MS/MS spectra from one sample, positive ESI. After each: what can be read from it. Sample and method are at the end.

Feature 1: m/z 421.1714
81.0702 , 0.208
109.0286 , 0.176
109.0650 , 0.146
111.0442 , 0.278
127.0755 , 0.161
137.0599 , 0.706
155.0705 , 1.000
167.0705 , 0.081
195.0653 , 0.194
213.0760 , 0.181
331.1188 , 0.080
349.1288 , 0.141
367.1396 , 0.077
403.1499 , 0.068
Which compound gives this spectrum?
Ranked ion formulas (unconfirmed): C18H29O11+ 0.54. The first would be C18H28O11 as [M+H]+. Assuming C18H29O11+: fragments: 367.1396 C18H23O8+, 349.1288 C18H21O7+, 331.1188 C18H19O6+, 213.0760 C10H13O5+, 195.0653 C10H11O4+, 167.0705 C9H11O3+, 155.0705 C8H11O3+, 137.0599 C8H9O2+, 127.0755 C7H11O2+, 111.0442 C6H7O2+, 109.0650 C7H9O+, 109.0286 C6H5O2+, 81.0702 C6H9+. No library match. RT = 3.0 min

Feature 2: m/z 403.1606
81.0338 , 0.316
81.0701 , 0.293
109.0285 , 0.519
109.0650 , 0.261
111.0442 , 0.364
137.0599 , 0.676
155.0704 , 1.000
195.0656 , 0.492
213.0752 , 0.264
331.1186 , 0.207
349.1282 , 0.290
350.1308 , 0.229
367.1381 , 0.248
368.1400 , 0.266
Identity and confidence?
C18H27O10+; most likely C18H26O10 as [M+H]+. No structure assigned. RT = 3.3 min.
Annotated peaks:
  81.0338 = C5H5O+
  81.0701 = C6H9+
  109.0285 = C6H5O2+
  109.0650 = C7H9O+
  111.0442 = C6H7O2+
  137.0599 = C8H9O2+
  155.0704 = C8H11O3+
  195.0656 = C10H11O4+
  213.0752 = C10H13O5+ (C8H14O5 lost)
  331.1186 = C18H19O6+ (H8O4 lost)
  349.1282 = C18H21O7+ (3 H2O lost)
  367.1381 = C18H23O8+ (2 H2O lost)

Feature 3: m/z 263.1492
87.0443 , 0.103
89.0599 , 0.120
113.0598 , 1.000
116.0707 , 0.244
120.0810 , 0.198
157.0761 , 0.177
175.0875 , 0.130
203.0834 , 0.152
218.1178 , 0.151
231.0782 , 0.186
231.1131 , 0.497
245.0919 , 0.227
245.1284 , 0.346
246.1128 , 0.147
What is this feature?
Fragments with one fitting formula: 157.0761 C10H9N2+, 120.0810 C8H10N+, 116.0707 C5H10NO2+, 113.0598 C6H9O2+, 89.0599 C4H9O2+, 87.0443 C4H7O2+. No confident formula. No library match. RT = 3.4 min

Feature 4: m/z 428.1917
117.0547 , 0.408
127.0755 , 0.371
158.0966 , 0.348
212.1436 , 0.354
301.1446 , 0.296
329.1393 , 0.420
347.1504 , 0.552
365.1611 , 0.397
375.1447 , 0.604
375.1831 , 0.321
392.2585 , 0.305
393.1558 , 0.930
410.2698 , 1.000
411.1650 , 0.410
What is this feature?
The ion is C20H30NO9+. RT = 5.2 min.
Annotated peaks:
  117.0547 = C5H9O3+
  127.0755 = C7H11O2+
  158.0966 = C11H12N+
  212.1436 = C15H18N+
  301.1446 = C18H21O4+ (C2H9NO5 lost)
  329.1393 = C19H21O5+ (CH9NO4 lost)
  375.1447 = C20H23O7+ (2 H2O + NH3 lost)
  393.1558 = C20H25O8+ (H2O + NH3 lost)
  411.1650 = C20H27O9+ (NH3 lost)

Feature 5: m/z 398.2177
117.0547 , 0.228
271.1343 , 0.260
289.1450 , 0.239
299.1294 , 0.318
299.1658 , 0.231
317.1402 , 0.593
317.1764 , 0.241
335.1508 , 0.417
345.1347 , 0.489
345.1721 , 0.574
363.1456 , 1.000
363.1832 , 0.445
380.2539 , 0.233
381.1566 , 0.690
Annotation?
Ion formula probably C20H32NO7+. A better scan would help confirm this. RT = 5.2 min

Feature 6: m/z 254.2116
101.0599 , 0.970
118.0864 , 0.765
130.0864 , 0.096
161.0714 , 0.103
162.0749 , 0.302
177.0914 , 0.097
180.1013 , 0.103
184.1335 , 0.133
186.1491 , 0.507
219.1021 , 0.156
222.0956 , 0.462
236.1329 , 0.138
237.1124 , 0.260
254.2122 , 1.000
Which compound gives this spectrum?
Ion formula probably C15H28NO2+. The call may need more than this one scan. RT = 5.5 min.
Annotated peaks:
  101.0599 = C5H9O2+ (C10H19N lost)
  184.1335 = C10H18NO2+ (C5H10 lost)
  186.1491 = C10H20NO2+ (C5H8 lost)
  254.2122 = C15H28NO2+ (precursor)

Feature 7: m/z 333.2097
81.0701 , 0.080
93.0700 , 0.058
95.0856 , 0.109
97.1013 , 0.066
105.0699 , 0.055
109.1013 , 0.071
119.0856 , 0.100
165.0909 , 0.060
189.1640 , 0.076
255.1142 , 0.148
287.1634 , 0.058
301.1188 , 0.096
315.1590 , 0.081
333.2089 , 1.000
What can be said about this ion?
Fragments with one fitting formula: 119.0856 C9H11+, 109.1013 C8H13+, 105.0699 C8H9+, 97.1013 C7H13+, 95.0856 C7H11+, 93.0700 C7H9+, 81.0701 C6H9+. No confident formula. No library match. RT = 5.6 min

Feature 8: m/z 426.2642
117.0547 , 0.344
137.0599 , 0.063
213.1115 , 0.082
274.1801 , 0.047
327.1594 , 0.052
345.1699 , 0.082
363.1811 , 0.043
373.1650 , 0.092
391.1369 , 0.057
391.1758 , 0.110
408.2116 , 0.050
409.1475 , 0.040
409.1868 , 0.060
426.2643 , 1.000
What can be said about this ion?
Fragments with one fitting formula: 137.0599 C8H9O2+, 117.0547 C5H9O3+. No confident formula. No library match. RT = 5.8 min

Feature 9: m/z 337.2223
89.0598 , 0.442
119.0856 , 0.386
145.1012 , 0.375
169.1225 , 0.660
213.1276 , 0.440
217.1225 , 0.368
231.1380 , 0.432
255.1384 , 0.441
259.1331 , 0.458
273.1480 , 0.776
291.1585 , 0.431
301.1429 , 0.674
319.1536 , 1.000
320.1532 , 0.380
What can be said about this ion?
C16H33O7+; most likely C16H32O7 as [M+H]+. No structure assigned. RT = 5.9 min

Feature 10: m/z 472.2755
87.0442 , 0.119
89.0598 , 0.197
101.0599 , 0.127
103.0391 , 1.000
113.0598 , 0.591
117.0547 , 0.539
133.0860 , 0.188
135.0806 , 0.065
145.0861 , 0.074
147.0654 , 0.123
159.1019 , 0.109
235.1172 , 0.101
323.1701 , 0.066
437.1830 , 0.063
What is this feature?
C20H42NO11+; most likely C20H38O11 as [M+NH4]+. No structure assigned. RT = 6.1 min.
Annotated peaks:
  87.0442 = C4H7O2+
  89.0598 = C4H9O2+
  101.0599 = C5H9O2+
  103.0391 = C4H7O3+
  113.0598 = C6H9O2+
  117.0547 = C5H9O3+
  133.0860 = C6H13O3+
  135.0806 = C9H11O+
  145.0861 = C7H13O3+
  147.0654 = C6H11O4+
  159.1019 = C8H15O3+
  235.1172 = C10H19O6+
  323.1701 = C14H27O8+ (C6H15NO3 lost)
Chance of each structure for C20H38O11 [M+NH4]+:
  0.08 CCOC(=O)CCOCCOCCOCCOCCOCCOCCOCC(=O)OC
  0.04 COC(=O)CCOCCOCCOCCOCCOCCOCCOCCC(=O)OC
  0.88 none of these

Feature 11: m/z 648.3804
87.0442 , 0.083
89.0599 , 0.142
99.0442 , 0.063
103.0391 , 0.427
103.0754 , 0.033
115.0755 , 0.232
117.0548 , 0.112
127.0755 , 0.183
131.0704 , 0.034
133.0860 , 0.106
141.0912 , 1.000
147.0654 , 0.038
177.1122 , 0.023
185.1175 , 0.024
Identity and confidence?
C28H58NO15+; most likely C28H54O15 as [M+NH4]+. No structure assigned. A better scan would help confirm this. RT = 6.1 min.
Annotated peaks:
  87.0442 = C4H7O2+
  89.0599 = C4H9O2+
  99.0442 = C5H7O2+
  103.0391 = C4H7O3+
  115.0755 = C6H11O2+
  117.0548 = C5H9O3+
  127.0755 = C7H11O2+
  133.0860 = C6H13O3+
  141.0912 = C8H13O2+

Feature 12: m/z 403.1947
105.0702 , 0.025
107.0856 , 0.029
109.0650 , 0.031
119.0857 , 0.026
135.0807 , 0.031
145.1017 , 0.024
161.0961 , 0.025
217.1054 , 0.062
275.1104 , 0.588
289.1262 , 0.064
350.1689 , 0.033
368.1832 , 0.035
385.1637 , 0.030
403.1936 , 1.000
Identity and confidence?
C17H32NaO9+; most likely C17H32O9 as [M+Na]+. No structure assigned. Likely class: Carboxylic acids and derivatives. Another ion of the same compound would help confirm this. RT = 6.2 min.
Annotated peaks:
  105.0702 = C8H9+
  107.0856 = C8H11+
  109.0650 = C7H9O+
  119.0857 = C9H11+
  135.0807 = C9H11O+
  145.1017 = C11H13+
  161.0961 = C11H13O+
  217.1054 = C8H18NaO5+ (C9H14O4 lost)
  275.1104 = C10H20NaO7+ (C7H12O2 lost)
  289.1262 = C11H22NaO7+ (C6H10O2 lost)
  403.1936 = C17H32NaO9+ (precursor)

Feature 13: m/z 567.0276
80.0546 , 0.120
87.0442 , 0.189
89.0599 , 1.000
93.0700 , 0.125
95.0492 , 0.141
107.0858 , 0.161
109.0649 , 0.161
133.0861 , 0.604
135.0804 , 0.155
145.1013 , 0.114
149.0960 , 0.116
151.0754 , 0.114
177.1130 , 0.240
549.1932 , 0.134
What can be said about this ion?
Fragments with one fitting formula: 151.0754 C9H11O2+, 149.0960 C10H13O+, 145.1013 C11H13+, 135.0804 C9H11O+, 133.0861 C6H13O3+, 109.0649 C7H9O+, 107.0858 C8H11+, 95.0492 C6H7O+, 93.0700 C7H9+, 89.0599 C4H9O2+, 87.0442 C4H7O2+. No confident formula. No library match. RT = 6.2 min

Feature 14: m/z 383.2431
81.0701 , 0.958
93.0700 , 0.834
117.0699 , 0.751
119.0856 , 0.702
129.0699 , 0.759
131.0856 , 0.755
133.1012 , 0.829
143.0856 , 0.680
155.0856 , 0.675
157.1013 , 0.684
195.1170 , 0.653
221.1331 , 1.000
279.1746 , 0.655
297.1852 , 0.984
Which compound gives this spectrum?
C21H35O6+; most likely C21H34O6 as [M+H]+. No structure assigned. RT = 6.4 min.
Annotated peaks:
  81.0701 = C6H9+
  93.0700 = C7H9+
  117.0699 = C9H9+
  119.0856 = C9H11+
  129.0699 = C10H9+
  131.0856 = C10H11+
  133.1012 = C10H13+
  143.0856 = C11H11+
  155.0856 = C12H11+
  157.1013 = C12H13+
  195.1170 = C15H15+ (C6H20O6 lost)
  279.1746 = C20H23O+ (CH12O5 lost)
  297.1852 = C20H25O2+ (CH10O4 lost)
Chance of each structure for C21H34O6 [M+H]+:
  0.10 COC(=O)CCCC=CCC1C(O)CC(O)C1C=CC(O)CCCC(C)=O
  0.90 none of these

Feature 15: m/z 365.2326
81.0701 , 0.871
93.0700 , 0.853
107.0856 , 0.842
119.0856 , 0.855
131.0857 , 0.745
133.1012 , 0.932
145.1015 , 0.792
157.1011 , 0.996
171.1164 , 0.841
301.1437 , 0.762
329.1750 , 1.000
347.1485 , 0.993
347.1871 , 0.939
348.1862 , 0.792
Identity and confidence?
Ion formula probably C21H33O5+. RT = 6.4 min.
Annotated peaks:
  81.0701 = C6H9+
  93.0700 = C7H9+
  107.0856 = C8H11+
  119.0856 = C9H11+
  131.0857 = C10H11+
  133.1012 = C10H13+
  145.1015 = C11H13+
  157.1011 = C12H13+
  171.1164 = C13H15+ (C8H18O5 lost)

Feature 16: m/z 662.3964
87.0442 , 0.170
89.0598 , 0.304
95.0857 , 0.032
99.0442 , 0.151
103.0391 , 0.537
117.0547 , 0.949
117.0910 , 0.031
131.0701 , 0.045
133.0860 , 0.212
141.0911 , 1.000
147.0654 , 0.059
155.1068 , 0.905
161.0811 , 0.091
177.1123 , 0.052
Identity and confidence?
C29H60NO15+; most likely C29H56O15 as [M+NH4]+. No structure assigned. Likely class: Carboxylic acids and derivatives. A better scan would help confirm this. RT = 6.4 min.
Annotated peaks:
  87.0442 = C4H7O2+
  89.0598 = C4H9O2+
  99.0442 = C5H7O2+
  103.0391 = C4H7O3+
  117.0547 = C5H9O3+
  131.0701 = C6H11O3+
  133.0860 = C6H13O3+
  141.0911 = C8H13O2+
  147.0654 = C6H11O4+
  155.1068 = C9H15O2+
  161.0811 = C7H13O4+
  177.1123 = C8H17O4+
Chance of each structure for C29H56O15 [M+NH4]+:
  0.15 COC(=O)COCCOCCOCCOCCOCCOCCOCCOCCOCCOCCOCC(=O)OC(C)(C)C
  0.04 CC(C)(C)OC(=O)COCCOCCOCCOCCOCCOCCOCCOCCOCCOCCOCCC(=O)O
  0.03 C=COCCOCCOCCOCCOCCOCCOCCOCCOCCOCCOCCOCCOCC(=O)OC
  0.78 none of these

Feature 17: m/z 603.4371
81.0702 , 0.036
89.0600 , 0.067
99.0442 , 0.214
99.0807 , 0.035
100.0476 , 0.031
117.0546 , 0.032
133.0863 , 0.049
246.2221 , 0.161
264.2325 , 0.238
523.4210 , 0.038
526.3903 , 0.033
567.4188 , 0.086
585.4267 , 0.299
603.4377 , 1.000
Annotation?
C35H59N2O6+; most likely C35H58N2O6 as [M+H]+. No structure assigned. RT = 6.6 min.
Annotated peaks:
  81.0702 = C6H9+
  99.0442 = C5H7O2+
  99.0807 = C6H11O+
  117.0546 = C5H9O3+
  246.2221 = C17H28N+
  264.2325 = C17H30NO+
  526.3903 = C33H52NO4+ (C2H7NO2 lost)
  585.4267 = C35H57N2O5+ (H2O lost)
  603.4377 = C35H59N2O6+ (precursor)

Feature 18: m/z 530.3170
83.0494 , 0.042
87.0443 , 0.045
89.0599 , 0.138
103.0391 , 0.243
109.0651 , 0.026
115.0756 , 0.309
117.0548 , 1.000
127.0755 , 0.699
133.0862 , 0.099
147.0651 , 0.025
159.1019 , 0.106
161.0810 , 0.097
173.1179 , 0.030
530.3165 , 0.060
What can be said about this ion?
C23H48NO12+; most likely C23H44O12 as [M+NH4]+. No structure assigned. Likely class: Carboxylic acids and derivatives. RT = 6.9 min.
Annotated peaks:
  83.0494 = C5H7O+
  87.0443 = C4H7O2+
  89.0599 = C4H9O2+
  103.0391 = C4H7O3+
  115.0756 = C6H11O2+
  117.0548 = C5H9O3+
  127.0755 = C7H11O2+
  133.0862 = C6H13O3+
  159.1019 = C8H15O3+
  161.0810 = C7H13O4+
  530.3165 = C23H48NO12+ (precursor)
Chance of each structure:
  0.39 C=COCCOCCOCCOCCOCCOCCOCCOCCOCCOCC(=O)OC as [M+NH4]+
  0.03 COC(=O)COCCOCCOCCOCCOCCOCCOCCOCCOCCOCCN as [M+H]+
  0.03 COC(=O)COCCOCCOCCOCCOCCOCCOCCOCC(=O)OC(C)(C)C as [M+NH4]+
  0.55 none of these

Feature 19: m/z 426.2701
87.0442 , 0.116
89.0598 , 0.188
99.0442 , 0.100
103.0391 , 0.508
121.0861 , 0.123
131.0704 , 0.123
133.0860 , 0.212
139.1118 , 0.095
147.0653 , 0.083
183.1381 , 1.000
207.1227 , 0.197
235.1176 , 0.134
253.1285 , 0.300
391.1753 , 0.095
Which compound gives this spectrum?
C19H40NO9+; most likely C19H36O9 as [M+NH4]+. No structure assigned. RT = 7.0 min.
Annotated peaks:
  87.0442 = C4H7O2+
  89.0598 = C4H9O2+
  99.0442 = C5H7O2+
  103.0391 = C4H7O3+
  121.0861 = C5H13O3+
  131.0704 = C6H11O3+
  133.0860 = C6H13O3+
  139.1118 = C9H15O+
  147.0653 = C6H11O4+
  183.1381 = C11H19O2+
  207.1227 = C9H19O5+
  235.1176 = C10H19O6+ (C9H21NO3 lost)
  253.1285 = C10H21O7+ (C9H19NO2 lost)

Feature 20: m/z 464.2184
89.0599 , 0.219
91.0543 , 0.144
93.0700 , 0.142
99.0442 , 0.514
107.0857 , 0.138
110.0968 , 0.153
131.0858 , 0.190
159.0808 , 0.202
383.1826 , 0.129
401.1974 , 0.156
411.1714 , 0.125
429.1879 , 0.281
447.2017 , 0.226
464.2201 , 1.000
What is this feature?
Fragments with one fitting formula: 131.0858 C10H11+, 110.0968 C7H12N+, 107.0857 C8H11+, 99.0442 C5H7O2+, 93.0700 C7H9+, 91.0543 C7H7+, 89.0599 C4H9O2+. No confident formula. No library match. RT = 7.1 min

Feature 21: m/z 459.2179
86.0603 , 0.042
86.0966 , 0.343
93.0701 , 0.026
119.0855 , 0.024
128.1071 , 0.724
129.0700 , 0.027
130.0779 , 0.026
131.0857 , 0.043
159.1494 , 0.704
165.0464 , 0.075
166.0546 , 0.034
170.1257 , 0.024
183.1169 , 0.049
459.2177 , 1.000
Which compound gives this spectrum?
Fragments with one fitting formula: 159.1494 C8H19N2O+, 131.0857 C10H11+, 128.1071 C7H14NO+, 86.0966 C5H12N+, 86.0603 C4H8NO+. No confident formula. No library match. RT = 7.1 min

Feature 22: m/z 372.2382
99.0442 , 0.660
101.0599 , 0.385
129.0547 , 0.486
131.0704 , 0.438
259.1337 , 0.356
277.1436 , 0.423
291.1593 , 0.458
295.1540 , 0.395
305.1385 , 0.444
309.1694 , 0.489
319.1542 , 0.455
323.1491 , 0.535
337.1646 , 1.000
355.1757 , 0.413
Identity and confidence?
Ion formula probably C19H34NO6+. RT = 7.1 min.
Annotated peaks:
  99.0442 = C5H7O2+
  101.0599 = C5H9O2+
  129.0547 = C6H9O3+
  131.0704 = C6H11O3+
  259.1337 = C16H19O3+ (C3H15NO3 lost)
  277.1436 = C16H21O4+ (C3H13NO2 lost)
  291.1593 = C17H23O4+ (C2H11NO2 lost)
  295.1540 = C16H23O5+ (C3H11NO lost)
  309.1694 = C17H25O5+ (C2H9NO lost)

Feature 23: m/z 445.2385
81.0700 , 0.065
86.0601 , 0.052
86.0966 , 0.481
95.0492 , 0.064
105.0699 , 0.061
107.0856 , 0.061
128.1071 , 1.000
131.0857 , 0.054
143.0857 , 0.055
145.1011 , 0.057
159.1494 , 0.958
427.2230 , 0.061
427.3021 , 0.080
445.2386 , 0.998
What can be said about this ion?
Fragments with one fitting formula: 159.1494 C8H19N2O+, 145.1011 C11H13+, 143.0857 C11H11+, 131.0857 C10H11+, 128.1071 C7H14NO+, 107.0856 C8H11+, 105.0699 C8H9+, 95.0492 C6H7O+, 86.0966 C5H12N+, 86.0601 C4H8NO+, 81.0700 C6H9+. No confident formula. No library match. RT = 7.2 min

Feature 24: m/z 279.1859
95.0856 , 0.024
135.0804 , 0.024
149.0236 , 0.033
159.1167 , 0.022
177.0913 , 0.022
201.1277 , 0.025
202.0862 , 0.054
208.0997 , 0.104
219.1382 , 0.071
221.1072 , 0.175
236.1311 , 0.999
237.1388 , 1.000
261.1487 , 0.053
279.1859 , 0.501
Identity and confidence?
C19H23N2+; most likely C19H22N2 as [M+H]+. No structure assigned. RT = 7.5 min.
Annotated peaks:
  208.0997 = C14H12N2+•
  221.1072 = C15H13N2+ (C4H10 lost)
  236.1311 = C16H16N2+•
  237.1388 = C16H17N2+ (C3H6 lost)
  279.1859 = C19H23N2+ (precursor)
Chance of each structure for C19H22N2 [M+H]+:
  0.10 CCN(c1ccc(-c2cc3ccccc3[nH]2)cc1)C(C)C (in silico)
  0.90 none of these

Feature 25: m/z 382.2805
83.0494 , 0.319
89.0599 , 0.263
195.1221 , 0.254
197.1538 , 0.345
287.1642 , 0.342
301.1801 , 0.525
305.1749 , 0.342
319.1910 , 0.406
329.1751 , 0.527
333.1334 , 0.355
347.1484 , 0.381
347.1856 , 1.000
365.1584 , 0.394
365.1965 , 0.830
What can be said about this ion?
Fragments with one fitting formula: 89.0599 C4H9O2+, 83.0494 C5H7O+. No confident formula. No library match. RT = 7.6 min

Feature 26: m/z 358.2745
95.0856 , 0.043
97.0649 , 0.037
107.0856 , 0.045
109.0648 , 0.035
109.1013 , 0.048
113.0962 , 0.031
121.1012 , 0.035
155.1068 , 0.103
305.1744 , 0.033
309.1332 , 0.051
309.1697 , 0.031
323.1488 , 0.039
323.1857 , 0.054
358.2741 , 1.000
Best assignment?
Fragments with one fitting formula: 155.1068 C9H15O2+, 121.1012 C9H13+, 113.0962 C7H13O+, 109.1013 C8H13+, 109.0648 C7H9O+, 107.0856 C8H11+, 97.0649 C6H9O+, 95.0856 C7H11+. No confident formula. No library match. RT = 7.6 min

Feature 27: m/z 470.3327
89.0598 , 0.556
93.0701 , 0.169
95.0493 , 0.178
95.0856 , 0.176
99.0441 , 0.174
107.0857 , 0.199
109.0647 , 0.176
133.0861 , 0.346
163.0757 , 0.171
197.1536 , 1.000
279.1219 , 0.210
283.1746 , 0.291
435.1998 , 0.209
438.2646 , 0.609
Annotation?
Ion formula probably C22H48NO9+. The call may need more than this one scan. RT = 7.7 min.
Annotated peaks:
  89.0598 = C4H9O2+
  93.0701 = C7H9+
  95.0493 = C6H7O+
  95.0856 = C7H11+
  99.0441 = C5H7O2+
  107.0857 = C8H11+
  109.0647 = C7H9O+
  133.0861 = C6H13O3+
  163.0757 = C10H11O2+
  197.1536 = C12H21O2+
  283.1746 = C12H27O7+ (C10H21NO2 lost)

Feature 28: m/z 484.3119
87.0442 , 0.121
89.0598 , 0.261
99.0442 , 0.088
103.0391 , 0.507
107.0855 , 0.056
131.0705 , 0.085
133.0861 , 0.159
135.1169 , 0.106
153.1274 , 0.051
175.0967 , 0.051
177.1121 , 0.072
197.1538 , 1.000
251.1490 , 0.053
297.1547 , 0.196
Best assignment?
C22H46NO10+; most likely C22H42O10 as [M+NH4]+. No structure assigned. RT = 7.8 min.
Annotated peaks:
  87.0442 = C4H7O2+
  89.0598 = C4H9O2+
  99.0442 = C5H7O2+
  103.0391 = C4H7O3+
  107.0855 = C8H11+
  131.0705 = C6H11O3+
  133.0861 = C6H13O3+
  135.1169 = C10H15+
  153.1274 = C10H17O+
  175.0967 = C8H15O4+
  177.1121 = C8H17O4+
  197.1538 = C12H21O2+
  251.1490 = C11H23O6+
  297.1547 = C12H25O8+ (C10H21NO2 lost)

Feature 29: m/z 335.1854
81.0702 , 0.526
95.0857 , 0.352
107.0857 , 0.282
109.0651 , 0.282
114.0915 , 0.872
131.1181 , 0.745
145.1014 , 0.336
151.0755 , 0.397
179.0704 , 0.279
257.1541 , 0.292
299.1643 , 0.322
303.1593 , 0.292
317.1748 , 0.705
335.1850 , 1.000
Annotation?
The ion is C19H27O5+. RT = 8.1 min.
Annotated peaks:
  81.0702 = C6H9+
  95.0857 = C7H11+
  107.0857 = C8H11+
  109.0651 = C7H9O+
  145.1014 = C11H13+ (C8H14O5 lost)
  151.0755 = C9H11O2+ (C10H16O3 lost)
  179.0704 = C10H11O3+ (C9H16O2 lost)
  257.1541 = C17H21O2+ (C2H6O3 lost)
  299.1643 = C19H23O3+ (2 H2O lost)
  303.1593 = C18H23O4+ (CH4O lost)
  317.1748 = C19H25O4+ (H2O lost)
  335.1850 = C19H27O5+ (precursor)

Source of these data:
Source given for the study: Ocean Environmental Samples
MS platform: Q Exactive
This injection: method: Q Exactive
Study: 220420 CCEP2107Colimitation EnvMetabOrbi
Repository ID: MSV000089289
